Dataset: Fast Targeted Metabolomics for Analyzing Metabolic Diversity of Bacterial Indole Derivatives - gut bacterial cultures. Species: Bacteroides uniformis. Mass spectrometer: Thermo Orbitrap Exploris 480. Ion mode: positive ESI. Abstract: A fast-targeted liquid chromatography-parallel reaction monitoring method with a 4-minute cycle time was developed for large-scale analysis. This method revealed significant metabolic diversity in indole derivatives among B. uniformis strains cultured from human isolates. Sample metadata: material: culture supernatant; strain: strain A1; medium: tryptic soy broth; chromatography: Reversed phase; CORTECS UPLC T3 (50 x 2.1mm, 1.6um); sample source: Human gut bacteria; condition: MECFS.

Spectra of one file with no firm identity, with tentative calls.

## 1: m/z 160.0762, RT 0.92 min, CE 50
160.0761 100 precursor
132.0811 33 C9H10N+ loss of CO
133.0844 20
142.0655 8 C10H8N+ loss of H2O
118.0653 7 C8H8N+ loss of C2H2O
130.0655 7 C9H8N+ loss of CH2O
131.0684 6
143.0682 5
115.0544 5 C9H7+ loss of CH3NO
117.0574 3 C8H7N+•
72.0810 3
114.1280 3
73.0844 3
132.0561 2
116.0579 2
132.0446 2 C8H6NO+ loss of C2H4
118.0606 1
43.0180 1
105.0702 1
Identity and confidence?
C10H10NO+; most likely C10H9NO as [M+H]+. No structure assigned.

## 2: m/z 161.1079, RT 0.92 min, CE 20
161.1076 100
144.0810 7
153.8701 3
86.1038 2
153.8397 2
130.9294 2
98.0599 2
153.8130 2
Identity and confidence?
Ion formula probably C10H13N2+. A better scan would help confirm this.

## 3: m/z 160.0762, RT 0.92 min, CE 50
160.0761 100 precursor
132.0811 30 C9H10N+ loss of CO
133.0843 18
118.0654 6 C8H8N+ loss of C2H2O
130.0654 6 C9H8N+ loss of CH2O
73.0844 6
72.0810 6
115.0546 5 C9H7+ loss of CH3NO
142.0655 5 C10H8N+ loss of H2O
143.0689 4
131.0687 4
117.0575 3
114.1281 2
132.0447 2 C8H6NO+ loss of C2H4
116.0577 1
69.0700 1
131.0739 1
86.0966 1
43.0180 1
143.0616 1
44.0496 1
115.0950 1
What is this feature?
C10H10NO+; most likely C10H9NO as [M+H]+. No structure assigned.

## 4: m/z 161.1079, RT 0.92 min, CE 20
161.1076 100 precursor
144.0813 11 C10H10N+ loss of NH3
116.0708 4
133.0763 3 C8H9N2+ loss of C2H4
72.0810 3 C4H10N+ loss of C6H3N
57.9666 2
124.0643 2
140.8949 2
123.0836 2
Which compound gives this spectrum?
C10H13N2+; most likely C10H12N2 as [M+H]+. No structure assigned. A better scan would help confirm this.
Ranked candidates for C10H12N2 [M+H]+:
Tryptamine, NCCc1c[nH]c2ccccc12 0.22
Anatabine, C1=CCC(c2cccnc2)NC1 0.06
(2-methyl-3H-indol-5-yl)methanamine, CC1=Nc2ccc(CN)cc2C1 0.04
something else 0.68

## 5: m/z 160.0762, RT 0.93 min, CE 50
160.0761 100 precursor
132.0811 26 C9H10N+ loss of CO
133.0844 15
72.0810 7
73.0843 7
130.0655 6 C9H8N+ loss of CH2O
118.0654 5 C8H8N+ loss of C2H2O
143.0686 5
131.0683 5
142.0653 5 C10H8N+ loss of H2O
115.0545 4 C9H7+ loss of CH3NO
114.1281 3
117.0576 3 C8H7N+•
115.0949 2
132.0447 2 C8H6NO+ loss of C2H4
132.0561 2
116.0581 1
43.0179 1 C2H3O+
118.0609 1
86.0966 1
87.1000 1
69.0700 1
114.0915 1
60.0445 1
131.0742 1
73.0868 1
115.1317 1
Annotation?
C10H10NO+; most likely C10H9NO as [M+H]+. No structure assigned.

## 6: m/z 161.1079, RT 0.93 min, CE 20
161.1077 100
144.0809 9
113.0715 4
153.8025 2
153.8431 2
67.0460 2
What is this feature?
C10H13N2+; most likely C10H12N2 as [M+H]+. No structure assigned.

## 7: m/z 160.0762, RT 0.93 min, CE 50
160.0761 100 precursor
132.0811 26 C9H10N+ loss of CO
133.0844 12
73.0843 7
130.0655 7 C9H8N+ loss of CH2O
142.0655 7 C10H8N+ loss of H2O
72.0810 6
118.0653 5 C8H8N+ loss of C2H2O
115.0545 4 C9H7+ loss of CH3NO
131.0682 4
143.0689 3
117.0575 2
114.1280 2
131.0736 2
87.1000 2
86.0967 2
132.0562 1
132.0444 1 C8H6NO+ loss of C2H4
105.0701 1 C8H9+ loss of C2HNO
116.0579 1
143.0621 1
118.0607 1
115.0947 1
69.0700 1
44.0496 1
Best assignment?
[M+H]+ of C10H9NO; best candidate, uncertain: Indole-3-acetaldehyde, O=CCc1c[nH]c2ccccc12. Likely class: Indoles and derivatives.
Ranked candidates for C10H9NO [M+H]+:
Indole-3-acetaldehyde, O=CCc1c[nH]c2ccccc12 0.51
something else 0.49

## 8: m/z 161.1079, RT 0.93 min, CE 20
161.1078 100 precursor
144.0811 11 C10H10N+ loss of NH3
113.0714 4
72.0808 3 C4H10N+ loss of C6H3N
94.0288 3
77.9906 2
116.0707 2
57.9784 2
What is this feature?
C10H13N2+; most likely C10H12N2 as [M+H]+. No structure assigned.
Ranked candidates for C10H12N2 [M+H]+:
Tryptamine, NCCc1c[nH]c2ccccc12 0.25
Anatabine, C1=CCC(c2cccnc2)NC1 0.07
(2-methyl-3H-indol-5-yl)methanamine, CC1=Nc2ccc(CN)cc2C1 0.05
something else 0.63

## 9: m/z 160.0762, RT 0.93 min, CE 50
160.0761 100 precursor
132.0811 29 C9H10N+ loss of CO
133.0844 13
130.0654 8 C9H8N+ loss of CH2O
73.0844 6
118.0654 6 C8H8N+ loss of C2H2O
72.0810 6
142.0655 5 C10H8N+ loss of H2O
131.0684 4
115.0545 4 C9H7+ loss of CH3NO
143.0689 4
114.1281 4
117.0575 2
132.0444 2 C8H6NO+ loss of C2H4
132.0560 2
115.0948 1
69.0701 1
86.0967 1
105.0702 1
115.1314 1
116.0580 1
60.0446 1
143.0611 1
114.0919 1
87.0999 1
What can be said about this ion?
[M+H]+ of C10H9NO; best candidate, uncertain: Indole-3-acetaldehyde, O=CCc1c[nH]c2ccccc12. Likely class: Indoles and derivatives.
Ranked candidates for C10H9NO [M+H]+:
Indole-3-acetaldehyde, O=CCc1c[nH]c2ccccc12 0.51
something else 0.49

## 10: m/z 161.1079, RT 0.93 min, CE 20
161.1078 100 precursor
144.0811 10 C10H10N+ loss of NH3
120.0811 7 C8H10N+ loss of C2H3N
116.0708 4
113.0712 3
133.0767 3 C8H9N2+ loss of C2H4
115.0948 2
138.8625 2
119.0690 2
Identity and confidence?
Ion formula probably C10H13N2+. A better scan would help confirm this.

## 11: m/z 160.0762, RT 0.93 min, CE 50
160.0761 100 precursor
132.0811 26 C9H10N+ loss of CO
133.0844 11
130.0654 7 C9H8N+ loss of CH2O
142.0655 6 C10H8N+ loss of H2O
73.0844 4
131.0681 4
118.0654 4 C8H8N+ loss of C2H2O
115.0547 3 C9H7+ loss of CH3NO
72.0810 3
143.0678 3
114.1279 3
117.0576 2
131.0735 2
129.0919 1
132.0450 1 C8H6NO+ loss of C2H4
143.0624 1
115.1311 1
118.0609 1
116.0579 1
70.0733 1
58.0653 1
87.0999 1
91.0544 1
115.0954 1
100.1123 1
Best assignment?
C10H10NO+; most likely C10H9NO as [M+H]+. No structure assigned.

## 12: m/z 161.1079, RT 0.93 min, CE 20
161.1077 100 precursor
144.0810 9 C10H10N+ loss of NH3
120.0812 9 C8H10N+ loss of C2H3N
116.0710 2
153.8217 2
94.0293 2
40.0559 2
56.0461 1
148.1008 1 C9H12N2+•
What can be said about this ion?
Ion formula probably C10H13N2+. A better scan would help confirm this.

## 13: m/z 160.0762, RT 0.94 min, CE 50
160.0761 100 precursor
132.0811 27 C9H10N+ loss of CO
133.0844 10
130.0655 7 C9H8N+ loss of CH2O
118.0655 5 C8H8N+ loss of C2H2O
142.0654 4 C10H8N+ loss of H2O
115.0545 3 C9H7+ loss of CH3NO
143.0683 3
131.0680 3
114.1279 2
72.0810 2
117.0577 2
73.0843 2
131.0735 2
132.0449 1 C8H6NO+ loss of C2H4
129.0921 1
69.0700 1
132.0560 1
105.0700 1
118.0610 1
100.1124 1
46.0289 1
115.0949 1
145.0888 1
91.0545 1
153.8465 1
115.1315 1
What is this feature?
C10H10NO+; most likely C10H9NO as [M+H]+. No structure assigned.

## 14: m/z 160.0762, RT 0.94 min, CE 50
160.0761 100 precursor
132.0811 29 C9H10N+ loss of CO
133.0843 10
142.0654 6 C10H8N+ loss of H2O
130.0653 5 C9H8N+ loss of CH2O
118.0655 5 C8H8N+ loss of C2H2O
117.0576 4 C8H7N+•
114.1279 4
115.0544 3 C9H7+ loss of CH3NO
131.0682 3
143.0687 3
132.0447 2 C8H6NO+ loss of C2H4
72.0809 1
73.0844 1
44.0496 1 C2H6N+
129.0919 1
131.0739 1
60.0444 1
132.0563 1
115.1310 1
Which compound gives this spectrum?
[M+H]+ of C10H9NO; best candidate, uncertain: Indole-3-acetaldehyde, O=CCc1c[nH]c2ccccc12.
Ranked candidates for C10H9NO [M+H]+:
Indole-3-acetaldehyde, O=CCc1c[nH]c2ccccc12 0.56
something else 0.44

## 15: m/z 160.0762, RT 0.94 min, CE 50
160.0761 100 precursor
132.0810 27 C9H10N+ loss of CO
133.0845 8
130.0653 6 C9H8N+ loss of CH2O
118.0655 5 C8H8N+ loss of C2H2O
142.0653 5 C10H8N+ loss of H2O
114.1280 4
115.0545 4 C9H7+ loss of CH3NO
117.0576 3 C8H7N+•
131.0687 3
143.0688 2
105.0702 2 C8H9+ loss of C2HNO
131.0736 2
132.0449 2 C8H6NO+ loss of C2H4
44.0496 2 C2H6N+
133.0774 1
100.1121 1
129.0920 1
69.0700 1
145.0891 1
72.0810 1
86.0965 1
151.0762 1
131.1602 1
154.1303 1
What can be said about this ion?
[M+H]+ of C10H9NO; best candidate, uncertain: Indole-3-acetaldehyde, O=CCc1c[nH]c2ccccc12.
Ranked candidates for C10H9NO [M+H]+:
Indole-3-acetaldehyde, O=CCc1c[nH]c2ccccc12 0.55
something else 0.45

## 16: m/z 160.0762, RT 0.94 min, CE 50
160.0761 100 precursor
132.0810 23 C9H10N+ loss of CO
133.0844 7
130.0653 6 C9H8N+ loss of CH2O
118.0654 5 C8H8N+ loss of C2H2O
142.0655 4 C10H8N+ loss of H2O
115.0544 4 C9H7+ loss of CH3NO
114.1280 3
131.0688 3
143.0689 2
117.0576 2
132.0447 2 C8H6NO+ loss of C2H4
115.1312 1
105.0701 1 C8H9+ loss of C2HNO
133.0769 1
100.1124 1
131.0741 1
116.0582 1
143.0621 1
69.0700 1
71.0494 1
77.0787 1
157.1798 1
132.0561 1
60.0313 1
104.0366 1
What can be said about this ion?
[M+H]+ of C10H9NO; best candidate, uncertain: Indole-3-acetaldehyde, O=CCc1c[nH]c2ccccc12.
Ranked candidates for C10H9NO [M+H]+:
Indole-3-acetaldehyde, O=CCc1c[nH]c2ccccc12 0.56
something else 0.44
